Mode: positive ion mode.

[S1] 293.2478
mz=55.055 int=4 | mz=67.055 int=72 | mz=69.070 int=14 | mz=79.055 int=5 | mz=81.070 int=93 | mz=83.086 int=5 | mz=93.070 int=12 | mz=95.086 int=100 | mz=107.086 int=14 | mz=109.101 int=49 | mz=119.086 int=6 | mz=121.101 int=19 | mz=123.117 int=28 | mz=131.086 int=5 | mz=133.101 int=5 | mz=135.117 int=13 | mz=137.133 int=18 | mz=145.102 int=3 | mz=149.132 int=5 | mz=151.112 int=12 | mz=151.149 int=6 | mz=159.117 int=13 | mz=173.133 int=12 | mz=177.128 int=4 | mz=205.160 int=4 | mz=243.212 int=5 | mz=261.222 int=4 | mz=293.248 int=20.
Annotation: A weak lead: FA 18:3 methyl ester, C19H32O2, [M+H]+. Estimated probability 0.58. Observed at 7.2 min.
Assigned peaks: 55.055 C4H7+ | 67.055 C5H7+ | 69.070 C5H9+ | 79.055 C6H7+ | 81.070 C6H9+ | 83.086 C6H11+ | 93.070 C7H9+ | 95.086 C7H11+ | 107.086 C8H11+ | 109.101 C8H13+ | 119.086 C9H11+ | 121.101 C9H13+ | 123.117 C9H15+ | 131.086 C10H11+ | 133.101 C10H13+ | 135.117 C10H15+ | 137.133 C10H17+ | 149.132 C11H17+ | 151.112 C10H15O+ | 151.149 C11H19+ | 159.117 C12H15+ | 177.128 C12H17O+ | 243.212 C18H27+ (CH6O2 lost) | 293.248 C19H33O2+ precursor

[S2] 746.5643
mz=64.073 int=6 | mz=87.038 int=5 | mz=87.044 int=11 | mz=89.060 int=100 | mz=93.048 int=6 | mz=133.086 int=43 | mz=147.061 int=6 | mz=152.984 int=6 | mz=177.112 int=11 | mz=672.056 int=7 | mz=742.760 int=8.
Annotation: Likely formula C37H76O13 ([M+NH4]+, ion C37H80NO13+). Likely class: Organooxygen compounds. Estimated probability 0.87. Observed at 7.2 min.
Structure candidates for C37H76O13 [M+NH4]+, most likely first: CCCCCCCCCCCCCOCCOCCOCCOCCOCCOCCOCCOCCOCCOCCOCCOCCO (46%) | CC(C)CCCCCCCCCCOCCOCCOCCOCCOCCOCCOCCOCCOCCOCCOCCOCCO (4%) | other (50%)
Assigned peaks: 87.044 C4H7O2+ | 89.060 C4H9O2+ | 133.086 C6H13O3+ | 177.112 C8H17O4+

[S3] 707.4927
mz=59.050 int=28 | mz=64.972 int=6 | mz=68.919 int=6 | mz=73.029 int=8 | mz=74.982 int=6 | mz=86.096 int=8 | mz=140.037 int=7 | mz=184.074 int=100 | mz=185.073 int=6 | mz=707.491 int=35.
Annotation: Fragments with one fitting formula: 86.096 C5H12N+, 73.029 C3H5O2+, 59.050 C3H7O+. Observed at 7.2 min.

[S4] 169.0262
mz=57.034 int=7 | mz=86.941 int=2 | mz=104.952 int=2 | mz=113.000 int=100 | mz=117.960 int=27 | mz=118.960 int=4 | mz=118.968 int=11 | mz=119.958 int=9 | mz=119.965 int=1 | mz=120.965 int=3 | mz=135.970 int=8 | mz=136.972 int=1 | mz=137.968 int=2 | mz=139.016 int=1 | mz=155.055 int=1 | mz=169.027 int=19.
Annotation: Likely formula C4H9O5P ([M+H]+, ion C4H10O5P+). Likely class: Organic phosphoric acids and derivatives. A better scan would help confirm this. Estimated probability 0.84. Observed at 7.3 min.
Structure candidates for C4H9O5P [M+H]+, most likely first: methyl oxiran-2-ylmethyl hydrogen phosphate, COP(=O)(O)OCC1CO1 (12%) | COP1(=O)OCC(O)CO1 (3%) | other (85%)
Assigned peaks: 57.034 C3H5O+ | 113.000 CH6O4P+ (C3H4O lost) | 169.027 C4H10O5P+ precursor

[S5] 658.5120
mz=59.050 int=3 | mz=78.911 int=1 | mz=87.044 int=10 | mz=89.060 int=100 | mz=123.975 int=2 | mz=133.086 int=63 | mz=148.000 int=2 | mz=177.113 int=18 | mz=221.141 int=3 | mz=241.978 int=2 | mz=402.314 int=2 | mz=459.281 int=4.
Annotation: Likely formula C33H68O11 ([M+NH4]+, ion C33H72NO11+). Likely class: Organooxygen compounds. Estimated probability 0.78. Observed at 7.3 min.
Structure candidates for C33H68O11 [M+NH4]+, most likely first: C13-Alcohol-10-ethoxylate, CCCCCCCCCCCCCOCCOCCOCCOCCOCCOCCOCCOCCOCCOCCO (23%) | CCCCCCCCCCCC(C)OCCOCCOCCOCCOCCOCCOCCOCCOCCOCCO (20%) | CC(C)CCCCCCCCCCOCCOCCOCCOCCOCCOCCOCCOCCOCCOCCO (5%) | other (52%)
Assigned peaks: 87.044 C4H7O2+ | 89.060 C4H9O2+ | 133.086 C6H13O3+ | 177.113 C8H17O4+

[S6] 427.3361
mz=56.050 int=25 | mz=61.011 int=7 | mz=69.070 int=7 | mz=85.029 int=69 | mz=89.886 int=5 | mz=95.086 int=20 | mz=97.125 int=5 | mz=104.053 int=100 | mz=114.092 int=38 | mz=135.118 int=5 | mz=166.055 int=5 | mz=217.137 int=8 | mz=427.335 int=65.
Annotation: Tentative composition C24H47N2O2S+. Another ion of the same compound would help confirm this. Estimated probability 0.62. Observed at 7.3 min.
Assigned peaks: 56.050 C3H6N+ | 61.011 C2H5S+ | 69.070 C5H9+ | 85.029 C4H5O2+ | 95.086 C7H11+ | 104.053 C4H10NS+ | 114.092 C6H12NO+ | 135.118 C10H15+ | 217.137 C10H21N2OS+ | 427.335 C24H47N2O2S+ precursor

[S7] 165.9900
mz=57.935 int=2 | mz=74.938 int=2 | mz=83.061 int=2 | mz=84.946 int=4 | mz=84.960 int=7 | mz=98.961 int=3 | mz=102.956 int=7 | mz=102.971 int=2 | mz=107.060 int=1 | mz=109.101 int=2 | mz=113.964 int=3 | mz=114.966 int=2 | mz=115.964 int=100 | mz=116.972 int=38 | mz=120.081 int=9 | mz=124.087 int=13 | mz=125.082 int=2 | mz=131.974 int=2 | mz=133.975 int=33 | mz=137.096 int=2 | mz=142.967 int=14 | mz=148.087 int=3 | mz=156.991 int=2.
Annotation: Likely inorganic or metal-containing ion. Estimated probability 0.80. Observed at 7.3 min.

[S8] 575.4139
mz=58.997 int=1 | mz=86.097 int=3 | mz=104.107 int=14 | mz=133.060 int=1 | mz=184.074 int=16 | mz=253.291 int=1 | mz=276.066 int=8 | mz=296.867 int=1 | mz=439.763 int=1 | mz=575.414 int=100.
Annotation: Fragments with one fitting formula: 104.107 C5H14NO+, 86.097 C5H12N+. Observed at 7.3 min.

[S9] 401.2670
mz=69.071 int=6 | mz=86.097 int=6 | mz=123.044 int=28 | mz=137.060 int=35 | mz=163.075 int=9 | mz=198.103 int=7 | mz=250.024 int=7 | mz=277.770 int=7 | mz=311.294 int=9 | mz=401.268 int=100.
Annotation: Fragments with one fitting formula: 137.060 C8H9O2+, 123.044 C7H7O2+, 86.097 C5H12N+, 69.071 C5H9+. Observed at 7.3 min.

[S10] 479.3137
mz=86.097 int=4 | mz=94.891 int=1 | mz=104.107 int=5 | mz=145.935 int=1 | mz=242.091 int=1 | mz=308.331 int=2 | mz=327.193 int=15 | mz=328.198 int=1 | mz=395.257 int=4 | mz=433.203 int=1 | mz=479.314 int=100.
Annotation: Fragments with one fitting formula: 104.107 C5H14NO+, 86.097 C5H12N+. Observed at 7.4 min.

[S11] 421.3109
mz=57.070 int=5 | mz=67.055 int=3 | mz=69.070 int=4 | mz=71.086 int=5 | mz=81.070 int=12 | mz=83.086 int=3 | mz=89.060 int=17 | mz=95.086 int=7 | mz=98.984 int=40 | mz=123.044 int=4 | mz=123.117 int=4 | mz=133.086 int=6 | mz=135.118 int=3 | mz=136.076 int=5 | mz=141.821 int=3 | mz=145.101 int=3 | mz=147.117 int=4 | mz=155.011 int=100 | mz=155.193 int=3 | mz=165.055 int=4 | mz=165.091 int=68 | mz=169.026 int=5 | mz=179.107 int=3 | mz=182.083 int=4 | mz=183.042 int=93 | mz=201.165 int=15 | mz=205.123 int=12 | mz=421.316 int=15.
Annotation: Tentative composition C29H41O2+. A better scan would help confirm this. Much of the strong signal is not assigned to this ion. Observed at 7.4 min.

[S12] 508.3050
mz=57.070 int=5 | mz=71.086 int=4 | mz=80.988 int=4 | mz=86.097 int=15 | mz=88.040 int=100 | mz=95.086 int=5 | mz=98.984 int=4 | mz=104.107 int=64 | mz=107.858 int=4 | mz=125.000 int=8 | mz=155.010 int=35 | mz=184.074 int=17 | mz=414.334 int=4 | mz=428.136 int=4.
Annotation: Tentative composition C24H47NO8P+. Likely class: Glycerophospholipids. Estimated probability 0.81. Observed at 7.4 min.
Assigned peaks: 57.070 C4H9+ | 86.097 C5H12N+ | 88.040 C3H6NO2+ | 95.086 C7H11+ | 104.107 C5H14NO+ | 125.000 C2H6O4P+ | 155.010 C3H8O5P+ | 184.074 C5H15NO4P+

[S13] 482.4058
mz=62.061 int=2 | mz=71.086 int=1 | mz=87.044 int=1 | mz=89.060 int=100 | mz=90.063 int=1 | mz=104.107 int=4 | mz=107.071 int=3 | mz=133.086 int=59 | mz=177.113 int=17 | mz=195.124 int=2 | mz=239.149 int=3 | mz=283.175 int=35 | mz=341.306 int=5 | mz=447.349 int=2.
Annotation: Likely formula C25H52O7 ([M+NH4]+, ion C25H56NO7+). Likely class: Organooxygen compounds. Estimated probability 0.89. Observed at 7.4 min.
Structure candidates for C25H52O7 [M+NH4]+, most likely first: CCCCCCCCCCCCCOCCOCCOCCOCCOCCOCCO (27%) | CCCCCCCCCCCC(C)OCCOCCOCCOCCOCCOCCO (in silico) (8%) | other (65%)
Assigned peaks: 283.175 C12H27O7+

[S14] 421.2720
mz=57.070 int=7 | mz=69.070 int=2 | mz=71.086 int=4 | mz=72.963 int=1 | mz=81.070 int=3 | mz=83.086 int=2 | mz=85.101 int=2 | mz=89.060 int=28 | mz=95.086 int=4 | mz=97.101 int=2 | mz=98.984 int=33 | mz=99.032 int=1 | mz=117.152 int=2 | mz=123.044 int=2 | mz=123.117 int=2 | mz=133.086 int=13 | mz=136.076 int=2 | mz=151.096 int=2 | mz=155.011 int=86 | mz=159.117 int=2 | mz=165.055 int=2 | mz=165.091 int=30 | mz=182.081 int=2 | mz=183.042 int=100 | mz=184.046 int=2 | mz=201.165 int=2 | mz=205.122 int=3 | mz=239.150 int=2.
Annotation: Tentative composition C21H42O6P+. Estimated probability 0.58. Observed at 7.4 min.
Assigned peaks: 57.070 C4H9+ | 98.984 H4O4P+ | 155.011 C3H8O5P+ | 165.091 C10H13O2+ | 183.042 C5H12O5P+

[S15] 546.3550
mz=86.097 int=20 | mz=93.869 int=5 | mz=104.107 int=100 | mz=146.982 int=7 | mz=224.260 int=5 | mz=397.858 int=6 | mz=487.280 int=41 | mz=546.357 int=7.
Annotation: A weak lead: LPC 18:0, C26H54NO7P, [M+Na]+. Estimated probability 0.62. Observed at 7.4 min.
Assigned peaks: 86.097 C5H12N+ | 104.107 C5H14NO+ | 146.982 C2H5NaO4P+ | 487.280 C23H45NaO7P+ (C3H9N lost) | 546.357 C26H54NNaO7P+ precursor

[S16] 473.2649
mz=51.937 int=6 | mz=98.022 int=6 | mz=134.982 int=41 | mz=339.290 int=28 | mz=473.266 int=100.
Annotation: Tentative composition C22H43NaO7P+. Estimated probability 0.53. Observed at 7.4 min.
Structure candidates for C22H43O7P [M+Na]+, most likely first: CCCCCCCCC=CCCCCCCCC(=O)OC(CO)COP(=O)(O)OC (40%) | CCCCCCCCC=CCCCCCCCC(=O)OCC(O)COP(=O)(O)OC (5%) | other (55%)
Assigned peaks: 134.982 CH5NaO4P+ | 339.290 C21H39O3+ | 473.266 C22H43NaO7P+ precursor

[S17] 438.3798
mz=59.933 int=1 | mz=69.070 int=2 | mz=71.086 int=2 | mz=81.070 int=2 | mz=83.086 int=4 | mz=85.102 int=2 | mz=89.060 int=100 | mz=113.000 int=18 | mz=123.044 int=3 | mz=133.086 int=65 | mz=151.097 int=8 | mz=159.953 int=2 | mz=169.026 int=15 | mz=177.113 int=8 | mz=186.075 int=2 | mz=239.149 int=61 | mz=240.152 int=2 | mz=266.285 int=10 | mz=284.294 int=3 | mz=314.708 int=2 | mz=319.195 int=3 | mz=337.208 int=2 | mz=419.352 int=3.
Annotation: Likely formula C23H48O6 ([M+NH4]+, ion C23H52NO6+). Likely class: Organooxygen compounds. Estimated probability 0.87. Observed at 7.4 min.
Structure candidates for C23H48O6 [M+NH4]+, most likely first: 2-[2-[2-[2-(2-tridecoxyethoxy)ethoxy]ethoxy]ethoxy]ethanol, CCCCCCCCCCCCCOCCOCCOCCOCCOCCO (13%) | CCCCCCCCCCCC(C)OCCOCCOCCOCCOCCO (in silico) (8%) | CCCCCCCC(CCCCC)OCCOCCOCCOCCOCCO (3%) | other (76%)
Assigned peaks: 151.097 C6H15O4+ | 239.149 C10H23O6+

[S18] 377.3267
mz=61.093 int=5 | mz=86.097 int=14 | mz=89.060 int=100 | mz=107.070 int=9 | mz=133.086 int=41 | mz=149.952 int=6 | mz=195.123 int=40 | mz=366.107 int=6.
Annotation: Fragments with one fitting formula: 133.086 C6H13O3+, 107.070 C4H11O3+, 89.060 C4H9O2+, 86.097 C5H12N+. Observed at 7.4 min.

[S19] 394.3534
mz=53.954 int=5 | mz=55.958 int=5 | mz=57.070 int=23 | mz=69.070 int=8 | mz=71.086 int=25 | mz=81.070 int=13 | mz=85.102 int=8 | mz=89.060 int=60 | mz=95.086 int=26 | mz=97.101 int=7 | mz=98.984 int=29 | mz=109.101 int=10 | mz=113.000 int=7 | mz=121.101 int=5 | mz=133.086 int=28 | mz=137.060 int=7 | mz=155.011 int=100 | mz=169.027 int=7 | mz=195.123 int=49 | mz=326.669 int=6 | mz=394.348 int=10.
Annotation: Tentative composition C21H48NO5+. Likely class: Organooxygen compounds. Estimated probability 0.67. Observed at 7.4 min.
Structure candidates for C21H44O5 [M+NH4]+, most likely first: 2-[2-[2-(2-tridecoxyethoxy)ethoxy]ethoxy]ethanol, CCCCCCCCCCCCCOCCOCCOCCOCCO (27%) | 2-[2-[2-(2-tridecan-7-yloxyethoxy)ethoxy]ethoxy]ethanol, CCCCCCC(CCCCCC)OCCOCCOCCOCCO (4%) | CCCCCCCCCCCC(C)OCCOCCOCCOCCO (in silico) (4%) | other (65%)
Assigned peaks: 57.070 C4H9+ | 69.070 C5H9+ | 71.086 C5H11+ | 81.070 C6H9+ | 85.102 C6H13+ | 95.086 C7H11+ | 97.101 C7H13+ | 109.101 C8H13+ | 121.101 C9H13+ | 195.123 C8H19O5+

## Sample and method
Organism: Mus musculus
Acquired on: Q Exactive
Material: colon
Extract: methanol-water (1:1)
Method: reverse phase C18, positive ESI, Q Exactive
Project: ABX 3D Mouse Plates 1-16
Keywords: 3DMouse
Repository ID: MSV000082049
